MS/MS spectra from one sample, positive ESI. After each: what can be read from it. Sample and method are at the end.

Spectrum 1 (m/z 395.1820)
{"msms": [[124.039,21],[140.033,22],[168.029,24],[172.984,268],[173.987,27],[184.060,41],[190.994,30,"C7H4NaO5+"],[200.055,31],[239.031,24,"C12H8NaO4+"],[363.156,331,"C21H24NaO4+ (CH4O lost)"],[364.161,64],[381.167,34,"C21H26NaO5+ (CH2 lost)"],[392.241,23],[393.243,34],[395.182,999,"C22H28NaO5+ precursor"]]}
Call: Tentative composition C22H28NaO5+. Estimated probability 0.64. RT 9.5 min.

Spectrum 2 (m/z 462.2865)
{"msms": [[95.085,72,"C7H11+"],[109.100,69,"C8H13+"],[119.085,55,"C9H11+"],[121.100,82],[137.132,53],[177.163,57],[180.065,130,"C9H10NO3+"],[189.054,180,"C11H9O3+"],[194.044,50,"C9H8NO4+"],[210.076,61,"C10H12NO4+"],[217.086,57,"C13H13O3+"],[240.086,242,"C11H14NO5+"],[246.111,70,"C14H16NO3+"],[256.081,73,"C11H14NO6+"],[259.132,99,"C16H19O3+"],[270.096,69,"C12H16NO6+"],[341.210,999,"C22H29O3+"],[342.212,261],[399.214,119,"C24H31O5+ (C2H9NO lost)"],[428.316,116],[430.259,118,"C25H36NO5+ (CH4O lost)"],[462.284,495,"C26H40NO6+ precursor"]]}
Call: Tentative composition C26H40NO6+. Estimated probability 0.65. RT 9.1 min.

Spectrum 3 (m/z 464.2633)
{"msms": [[81.069,58,"C6H9+"],[95.085,111,"C7H11+"],[107.084,43,"C8H11+"],[110.023,283,"C5H4NO2+"],[123.116,55,"C9H15+"],[137.132,126],[152.033,58,"C7H6NO3+"],[154.050,46,"C7H8NO3+"],[177.163,101],[182.045,69,"C8H8NO4+"],[184.060,66,"C8H10NO4+"],[194.044,77,"C9H8NO4+"],[242.065,499,"C10H12NO6+"],[243.068,69],[272.076,879,"C11H14NO7+"],[273.079,149],[308.112,66,"C15H18NO6+"],[387.217,165,"C23H31O5+ (C2H7NO2 lost)"],[423.237,70,"C23H35O7+ (C2H3N lost)"],[432.237,86,"C24H34NO6+ (CH4O lost)"],[435.201,88],[464.264,999,"C25H38NO7+ precursor"]]}
Call: Tentative composition C25H38NO7+. This ion alone may not settle the call. Estimated probability 0.89. RT 9.6 min.

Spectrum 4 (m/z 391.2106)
{"msms": [[81.070,54,"C6H9+"],[95.085,148,"C7H11+"],[107.085,84,"C8H11+"],[109.101,109,"C8H13+"],[121.101,98,"C9H13+"],[133.101,53,"C10H13+"],[137.132,126],[155.034,63,"C7H7O4+"],[168.028,75],[177.164,63],[179.033,64,"C9H7O4+"],[184.060,86],[191.179,97,"C14H23+"],[199.023,137,"C8H7O6+"],[200.055,94],[201.039,53,"C8H9O6+"],[221.081,77,"C12H13O4+"],[267.087,56,"C13H15O6+"],[345.206,152,"C21H29O4+ (CH2O2 lost)"],[359.184,143,"C21H27O5+ (CH4O lost)"],[373.200,178,"C22H29O5+ (H2O lost)"],[391.212,999,"C22H31O6+ precursor"]]}
Call: Tentative composition C22H31O6+. Estimated probability 0.89. RT 9.7 min.

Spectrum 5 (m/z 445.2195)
{"msms": [[95.085,36,"C7H11+"],[177.164,31],[191.179,32,"C14H23+"],[380.221,97],[413.195,45,"C22H30NaO6+ (CH4O lost)"],[413.232,36],[415.212,42,"C22H32NaO6+ (CH2O lost)"],[427.208,108,"C23H32NaO6+ (H2O lost)"],[442.228,51],[445.219,999,"C23H34NaO7+ precursor"]]}
Call: Tentative composition C23H34NaO7+. Estimated probability 0.52. RT 9.6 min.

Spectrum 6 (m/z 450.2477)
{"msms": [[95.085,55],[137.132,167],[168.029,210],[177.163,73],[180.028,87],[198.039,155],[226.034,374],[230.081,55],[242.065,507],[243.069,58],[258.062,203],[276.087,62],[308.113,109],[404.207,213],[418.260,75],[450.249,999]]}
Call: Losses from the precursor: C2H6O to 404.207. Ranked ion formulas (unconfirmed): C24H36NO7+ (100% of fragment height). Under C24H36NO7+: assigned ions: 404.207 C22H30NO6+, 308.113 C15H18NO6+, 276.087 C14H14NO5+, 258.062 C10H12NO7+, 242.065 C10H12NO6+, 230.081 C13H12NO3+, 226.034 C9H8NO6+, 198.039 C8H8NO5+, 180.028 C8H6NO4+, 168.029 C7H6NO4+, 95.085 C7H11+. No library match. RT 8.9 min.

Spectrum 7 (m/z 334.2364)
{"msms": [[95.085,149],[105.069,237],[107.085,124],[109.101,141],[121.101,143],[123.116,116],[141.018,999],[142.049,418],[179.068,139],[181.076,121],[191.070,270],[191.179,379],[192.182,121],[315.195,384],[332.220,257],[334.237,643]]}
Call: Small ions: 142.049 C6H8NO3+, 123.116 C9H15+, 121.101 C9H13+, 109.101 C8H13+, 107.085 C8H11+, 95.085 C7H11+. No formula scored well. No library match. RT 9.0 min.

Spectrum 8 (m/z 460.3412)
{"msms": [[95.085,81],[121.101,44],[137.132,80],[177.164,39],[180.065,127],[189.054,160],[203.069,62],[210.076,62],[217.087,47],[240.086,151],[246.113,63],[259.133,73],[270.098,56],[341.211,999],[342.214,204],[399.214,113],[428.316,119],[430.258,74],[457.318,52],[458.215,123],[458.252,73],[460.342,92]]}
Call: Losses from the precursor: CH4O to 428.316. Small ions: 95.085 C7H11+. No formula scored well. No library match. RT 9.0 min.

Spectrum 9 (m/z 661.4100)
{"msms": [[109.101,16],[137.132,42],[139.038,172,"C7H7O3+"],[140.042,19],[177.054,45,"C10H9O3+"],[177.163,32],[179.070,261,"C10H11O3+"],[180.073,36],[191.180,25],[205.085,118,"C12H13O3+"],[206.089,17],[329.211,999,"C21H29O3+"],[330.214,271],[331.216,48],[333.205,68,"C20H29O4+"],[334.238,43],[343.188,38]]}
Call: Tentative composition C41H57O7+. Estimated probability 0.58. RT 9.0 min.

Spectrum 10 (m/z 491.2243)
{"msms": [[95.086,24],[104.107,37],[137.132,45],[139.039,61,"C7H7O3+"],[171.026,310,"C5H8NaO5+"],[177.055,23],[177.163,24],[179.070,65,"C10H11O3+"],[184.073,68],[205.086,44,"C12H13O3+"],[313.177,30],[327.193,61],[329.211,88,"C21H29O3+"],[373.202,24],[383.183,75],[415.209,346],[416.213,73],[458.254,41],[459.199,999,"C23H32NaO8+ (CH4O lost)"],[460.202,240],[461.205,38],[491.225,310,"C24H36NaO9+ precursor"]]}
Call: Tentative composition C24H36NaO9+. Estimated probability 0.65. RT 9.7 min.

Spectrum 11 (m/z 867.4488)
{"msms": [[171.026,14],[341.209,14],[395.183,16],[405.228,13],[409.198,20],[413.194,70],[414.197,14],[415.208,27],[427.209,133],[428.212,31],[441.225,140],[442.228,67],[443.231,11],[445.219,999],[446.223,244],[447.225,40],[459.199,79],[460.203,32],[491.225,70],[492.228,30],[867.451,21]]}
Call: Tentative composition C46H68NaO14+. Estimated probability 0.51. RT 9.6 min.

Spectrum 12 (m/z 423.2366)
{"msms": [[81.070,105,"C6H9+"],[93.070,85,"C7H9+"],[95.085,274,"C7H11+"],[107.085,139,"C8H11+"],[109.101,318,"C8H13+"],[119.085,119,"C9H11+"],[121.101,196,"C9H13+"],[123.116,107,"C9H15+"],[127.038,101,"C6H7O3+"],[133.100,90,"C10H13+"],[135.116,162,"C10H15+"],[137.132,135],[155.033,230,"C7H7O4+"],[183.028,83,"C8H7O5+"],[191.179,217,"C14H23+"],[287.200,105,"C19H27O2+"],[359.185,341,"C21H27O5+ (C2H8O2 lost)"],[373.200,172,"C22H29O5+ (CH6O2 lost)"],[391.211,999,"C22H31O6+ (CH4O lost)"],[392.214,249],[405.227,147,"C23H33O6+ (H2O lost)"],[423.237,528,"C23H35O7+ precursor"]]}
Call: C23H35O7+; most likely C23H34O7 as [M+H]+. No structure assigned. Estimated probability 0.89. RT 9.6 min.

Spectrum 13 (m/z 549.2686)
{"msms": [[95.085,76,"C7H11+"],[101.023,84,"C4H5O3+"],[115.038,125,"C5H7O3+"],[121.101,34,"C9H13+"],[129.018,39,"C5H5O4+"],[137.132,203],[139.038,470,"C7H7O3+"],[143.033,69,"C6H7O4+"],[153.054,38,"C8H9O3+"],[157.013,175,"C6H5O5+"],[177.054,200,"C10H9O3+"],[177.163,67],[179.070,447,"C10H11O3+"],[180.074,50],[189.038,55,"C7H9O6+"],[193.086,34,"C11H13O3+"],[205.086,282,"C12H13O3+"],[206.088,43],[329.211,550,"C21H29O3+"],[330.215,137],[531.257,43,"C29H39O9+ (H2O lost)"],[549.269,999,"C29H41O10+ precursor"]]}
Call: Tentative composition C29H41O10+. Estimated probability 0.79. RT 9.2 min.

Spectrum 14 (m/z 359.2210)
{"msms": [[81.069,58,"C6H9+"],[95.085,165,"C7H11+"],[107.084,55,"C8H11+"],[109.100,102,"C8H13+"],[121.101,56,"C9H13+"],[123.044,123,"C7H7O2+"],[137.132,180],[168.065,69],[169.049,820,"C8H9O4+"],[170.052,83],[177.162,57],[183.064,53,"C9H11O4+"],[191.178,61,"C14H23+"],[203.178,51,"C15H23+"],[207.065,244,"C11H11O4+"],[209.080,675,"C11H13O4+"],[210.084,77],[220.073,72],[235.096,322,"C13H15O4+"],[317.209,50,"C20H29O3+ (C2H2O lost)"],[340.227,48],[359.221,999,"C22H31O4+ precursor"]]}
Call: C22H31O4+; most likely C22H30O4 as [M+H]+. No structure assigned. Estimated probability 0.87. RT 9.1 min.

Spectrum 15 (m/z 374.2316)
{"msms": [[81.070,45,"C6H9+"],[95.085,131,"C7H11+"],[107.085,49,"C8H11+"],[121.101,70,"C9H13+"],[124.039,47,"C6H6NO2+"],[137.132,120],[152.034,346,"C7H6NO3+"],[166.049,88,"C8H8NO3+"],[170.044,65,"C7H8NO4+"],[177.164,143],[184.060,228,"C8H10NO4+"],[190.086,60,"C11H12NO2+"],[192.065,44,"C10H10NO3+"],[206.081,146,"C11H12NO3+"],[218.081,321,"C12H12NO3+"],[219.084,48],[236.091,51,"C12H14NO4+"],[238.107,67,"C12H16NO4+"],[250.107,87,"C13H16NO4+"],[342.206,576,"C21H28NO3+ (CH4O lost)"],[343.209,141],[374.232,999,"C22H32NO4+ precursor"]]}
Call: C22H32NO4+; most likely C22H31NO4 as [M+H]+. No structure assigned. Estimated probability 0.79. RT 8.8 min.

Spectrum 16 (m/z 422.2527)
{"msms": [[143.034,49,"C6H7O4+"],[152.034,61,"C7H6NO3+"],[154.049,387,"C7H8NO3+"],[166.050,36,"C8H8NO3+"],[182.044,715,"C8H8NO4+"],[183.048,68],[184.060,213,"C8H10NO4+"],[196.060,44,"C9H10NO4+"],[200.055,417,"C8H10NO5+"],[201.058,37],[212.055,341,"C9H10NO5+"],[216.065,430,"C12H10NO3+"],[217.069,57],[230.066,109,"C9H12NO6+"],[234.076,46,"C12H12NO4+"],[248.092,221,"C13H14NO4+"],[266.102,104,"C13H16NO5+"],[340.191,95,"C21H26NO3+ (C2H10O3 lost)"],[372.217,48,"C22H30NO4+ (CH6O2 lost)"],[390.228,642,"C22H32NO5+ (CH4O lost)"],[391.231,160],[422.254,999,"C23H36NO6+ precursor"]]}
Call: C23H36NO6+; most likely C23H35NO6 as [M+H]+. No structure assigned. Estimated probability 0.79. RT 8.8 min.

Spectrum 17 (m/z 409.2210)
{"msms": [[81.070,66,"C6H9+"],[95.049,81,"C6H7O+"],[95.085,127,"C7H11+"],[109.101,98,"C8H13+"],[121.101,70,"C9H13+"],[137.132,77],[141.018,58,"C6H5O4+"],[155.034,107,"C7H7O4+"],[161.059,55,"C10H9O2+"],[177.163,71],[191.179,73,"C14H23+"],[207.065,65,"C11H11O4+"],[221.081,63,"C12H13O4+"],[227.054,80,"C10H11O6+"],[267.086,112,"C13H15O6+"],[345.206,73,"C21H29O4+ (CH2O2 + H2O lost)"],[373.201,152,"C22H29O5+ (2 H2O lost)"],[377.196,283,"C21H29O6+ (CH4O lost)"],[378.199,61],[391.211,999,"C22H31O6+ (H2O lost)"],[392.215,237],[409.222,489,"C22H33O7+ precursor"]]}
Call: C22H33O7+; most likely C22H32O7 as [M+H]+. No structure assigned. Estimated probability 0.79. RT 9.6 min.

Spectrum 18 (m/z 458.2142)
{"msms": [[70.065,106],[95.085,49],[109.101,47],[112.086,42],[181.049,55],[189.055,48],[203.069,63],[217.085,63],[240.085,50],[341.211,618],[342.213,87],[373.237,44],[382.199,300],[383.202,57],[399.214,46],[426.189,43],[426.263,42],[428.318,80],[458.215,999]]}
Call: Small ions: 109.101 C8H13+, 95.085 C7H11+, 70.065 C4H8N+. Possible markers: 70.065 (proline immonium). No formula scored well. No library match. RT 8.9 min.

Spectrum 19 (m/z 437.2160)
{"msms": [[95.085,333,"C7H11+"],[107.085,182,"C8H11+"],[109.101,212,"C8H13+"],[113.023,205,"C5H5O3+"],[121.101,189,"C9H13+"],[123.117,147,"C9H15+"],[137.132,466],[165.054,168,"C9H9O3+"],[177.163,435],[179.070,540,"C10H11O3+"],[203.179,135,"C15H23+"],[235.060,220,"C12H11O5+"],[237.039,176,"C11H9O6+"],[271.169,224,"C18H23O2+"],[289.180,171,"C18H25O3+"],[295.081,501,"C14H15O7+"],[323.112,157,"C16H19O7+"],[355.153,219,"C21H23O5+ (C2H10O3 lost)"],[387.180,241,"C22H27O6+ (CH6O2 lost)"],[419.206,999,"C23H31O7+ (H2O lost)"],[420.210,256],[437.217,166,"C23H33O8+ precursor"]]}
Call: C23H33O8+; most likely C23H32O8 as [M+H]+. No structure assigned. Estimated probability 0.85. RT 9.6 min.

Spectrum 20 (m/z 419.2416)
{"msms": [[95.085,262,"C7H11+"],[107.085,111,"C8H11+"],[109.101,248,"C8H13+"],[119.085,113,"C9H11+"],[121.101,174,"C9H13+"],[123.116,101,"C9H15+"],[127.039,92,"C6H7O3+"],[135.116,137,"C10H15+"],[137.132,198],[155.034,213,"C7H7O4+"],[177.163,103],[189.163,108,"C14H21+"],[191.179,177,"C14H23+"],[287.201,97,"C19H27O2+"],[337.179,131,"C22H25O3+ (C2H10O3 lost)"],[359.185,305,"C21H27O5+ (C3H8O lost)"],[369.206,98,"C23H29O4+ (CH6O2 lost)"],[373.201,182,"C22H29O5+ (C2H6O lost)"],[387.216,524,"C23H31O5+ (CH4O lost)"],[388.219,143],[391.211,999,"C22H31O6+ (C2H4 lost)"],[405.227,135,"C23H33O6+ (CH2 lost)"]]}
Call: C24H35O6+; most likely C24H34O6 as [M+H]+. No structure assigned. Estimated probability 0.83. RT 9.6 min.

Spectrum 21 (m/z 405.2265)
{"msms": [[81.069,113,"C6H9+"],[95.085,266,"C7H11+"],[107.085,122,"C8H11+"],[109.101,180,"C8H13+"],[119.085,139,"C9H11+"],[121.101,145,"C9H13+"],[137.132,242],[155.033,129,"C7H7O4+"],[177.163,114],[180.028,239],[189.163,145,"C14H21+"],[191.179,271,"C14H23+"],[198.039,122],[203.179,120,"C15H23+"],[212.055,177],[213.039,150,"C9H9O6+"],[216.065,113],[267.086,112,"C13H15O6+"],[373.201,381,"C22H29O5+ (CH4O lost)"],[377.196,287,"C21H29O6+ (C2H4 lost)"],[391.211,999,"C22H31O6+ (CH2 lost)"],[405.230,329,"C23H33O6+ precursor"]]}
Call: C23H33O6+; most likely C23H32O6 as [M+H]+. No structure assigned. Estimated probability 0.79. RT 9.6 min.

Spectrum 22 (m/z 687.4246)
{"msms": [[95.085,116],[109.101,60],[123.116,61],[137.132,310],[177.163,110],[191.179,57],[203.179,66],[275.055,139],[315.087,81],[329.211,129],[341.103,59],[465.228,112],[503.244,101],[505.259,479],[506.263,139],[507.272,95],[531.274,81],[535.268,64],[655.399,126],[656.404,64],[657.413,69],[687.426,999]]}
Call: Losses from the precursor: CH2O to 657.413, CH4O to 655.399. Small ions: 123.116 C9H15+, 109.101 C8H13+, 95.085 C7H11+. Ranked ion formulas (unconfirmed): C43H59O7+ (100% of fragment height). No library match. RT 9.4 min.

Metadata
Species: Ircinia (sponge)
Study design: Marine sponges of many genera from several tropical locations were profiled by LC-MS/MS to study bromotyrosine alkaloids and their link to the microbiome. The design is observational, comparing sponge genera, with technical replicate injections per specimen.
Run details: setting: Solomon Islands; method: C18 reversed phase, positive ESI, Bruker ImpactII Qq-TOF; material: frozen sponge tissue; extract: dichloromethane-methanol (1:1)
Data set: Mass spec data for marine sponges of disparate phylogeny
Tags: Marine sponge, Natural products
Accession: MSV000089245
